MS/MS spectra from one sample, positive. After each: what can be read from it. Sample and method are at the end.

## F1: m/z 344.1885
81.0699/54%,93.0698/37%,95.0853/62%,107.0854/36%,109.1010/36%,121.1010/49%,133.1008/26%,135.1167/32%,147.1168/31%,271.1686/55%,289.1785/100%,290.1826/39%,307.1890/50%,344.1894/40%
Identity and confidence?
Ion formula C17H30NO4S+; adduct and structure open. Class: Carboxylic acids and derivatives. This scan alone may not settle the call. (p = 0.92). RT = 4.6 min.
Peak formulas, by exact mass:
- 81.0699: C6H9+
- 93.0698: C7H9+
- 95.0853: C7H11+
- 107.0854: C8H11+
- 109.1010: C8H13+
- 121.1010: C9H13+
- 133.1008: C10H13+
- 135.1167: C10H15+
- 147.1168: C11H15+
- 344.1894: precursor

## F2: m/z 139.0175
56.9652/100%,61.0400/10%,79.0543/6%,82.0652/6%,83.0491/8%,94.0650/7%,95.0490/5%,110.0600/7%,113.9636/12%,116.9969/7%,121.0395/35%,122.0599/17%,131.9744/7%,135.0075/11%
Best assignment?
Probably not a sample metabolite as such: calcium adduct ion, CaC4H7N2O+. This scan alone may not settle the call. (p = 0.90). RT = 4.6 min

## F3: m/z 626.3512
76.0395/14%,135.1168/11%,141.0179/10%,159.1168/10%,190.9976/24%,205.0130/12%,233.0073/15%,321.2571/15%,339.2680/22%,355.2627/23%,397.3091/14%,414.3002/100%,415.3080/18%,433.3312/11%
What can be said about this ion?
Ion C32H52NO11+, likely [M+H]+ of C32H51NO11; structure open. Class: Steroids and steroid derivatives. This scan alone may not settle the call. (p = 0.85). RT = 4.6 min.
Ranked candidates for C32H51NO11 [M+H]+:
- Glycochenodeoxycholic acid 3-glucuronide, CC(CCC(=O)NCC(=O)O)C1CCC2C3C(O)CC4CC(OC5OC(C(=O)O)C(O)C(O)C5O)CCC4(C)C3CCC12C 14%
- CC(CCC(=O)NCC(=O)O)C1CCC2C3CCC4CC(OC5OC(C(=O)O)C(O)C(O)C5O)CCC4(C)C3CC(O)C12C (in silico) 9%
- none of these 77%
Peak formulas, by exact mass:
- 76.0395: C2H6NO2+
- 135.1168: C10H15+
- 141.0179: C6H5O4+
- 159.1168: C12H15+
- 321.2571: C24H33+
- 339.2680: C24H35O+
- 355.2627: C24H35O2+
- 397.3091: C27H41O2+
- 414.3002: C26H40NO3+
- 415.3080: C26H41NO3+•
- 433.3312: C27H45O4+

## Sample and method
Species: Homo sapiens
MS platform: Q Exactive
Preparation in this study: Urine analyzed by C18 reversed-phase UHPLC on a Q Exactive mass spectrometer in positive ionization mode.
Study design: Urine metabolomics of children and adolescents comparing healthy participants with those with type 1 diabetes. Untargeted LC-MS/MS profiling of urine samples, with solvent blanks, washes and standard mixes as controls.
Material: urine
Clinical group: type 1 diabetes
Method: C18 RP-UHPLC positive mode, Q Exactive
Data set: SEED Grants - - Urine
Tags: GNPS, Urine, SEED Grants, Metabolomics
Accession: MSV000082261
